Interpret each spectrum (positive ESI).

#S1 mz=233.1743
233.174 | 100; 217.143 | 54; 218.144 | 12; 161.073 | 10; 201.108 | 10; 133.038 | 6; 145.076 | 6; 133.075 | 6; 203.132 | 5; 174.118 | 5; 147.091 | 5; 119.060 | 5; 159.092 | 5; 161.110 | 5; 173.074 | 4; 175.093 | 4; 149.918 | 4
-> Fragments with one fitting formula: 147.091 C9H11N2+, 145.076 C9H9N2+, 119.060 C7H7N2+. Elutes at 3.2 min.

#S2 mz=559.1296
559.130 | 100 "C26H25ClN6NaO3S+ (precursor)"; 301.199 | 12; 357.060 | 9; 225.029 | 7; 223.049 | 7; 301.049 | 7; 286.992 | 5; 299.051 | 5; 302.206 | 4; 300.060 | 4; 282.040 | 4; 358.054 | 3 "C21H12NO3S+"
-> Best ion formula, uncertain: C26H25ClN6NaO3S+. This scan alone may not settle the call. Elutes at 5.0 min.
Chance of each structure for C26H25ClN6O3S [M+Na]+: N#CCCN(C1CCCC1)S(=O)(=O)c1ccc(Nc2ncc3c(n2)-c2ccc(Cl)cc2NC(=O)C3)cc1 (0.08); [C-]#[N+]CCN(C1CCCC1)S(=O)(=O)c1ccc(Nc2ncc3c(n2)-c2ccc(Cl)cc2NC(=O)C3)cc1 (0.03); other (0.89)

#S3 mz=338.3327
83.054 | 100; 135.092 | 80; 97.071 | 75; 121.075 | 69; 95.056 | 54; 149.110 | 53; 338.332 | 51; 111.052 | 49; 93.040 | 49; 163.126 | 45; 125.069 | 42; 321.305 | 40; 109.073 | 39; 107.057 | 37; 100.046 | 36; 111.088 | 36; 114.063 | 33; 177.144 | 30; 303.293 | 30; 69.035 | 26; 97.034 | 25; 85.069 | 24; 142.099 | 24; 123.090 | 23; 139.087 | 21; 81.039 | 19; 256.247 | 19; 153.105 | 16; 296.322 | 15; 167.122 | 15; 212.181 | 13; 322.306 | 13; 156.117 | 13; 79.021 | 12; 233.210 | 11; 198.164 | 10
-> Mass differences fit NH3 to 321.305, C2H2O to 296.322. Fragments with one fitting formula: 135.092 C8H11N2+. Elutes at 6.0 min.

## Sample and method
Acquired on: impact HD
Study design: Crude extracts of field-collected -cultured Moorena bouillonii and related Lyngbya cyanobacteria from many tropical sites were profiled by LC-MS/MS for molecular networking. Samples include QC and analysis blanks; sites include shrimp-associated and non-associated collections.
Sample metadata: run type: blank
Data set: Moorena bouillonii extracts
Repository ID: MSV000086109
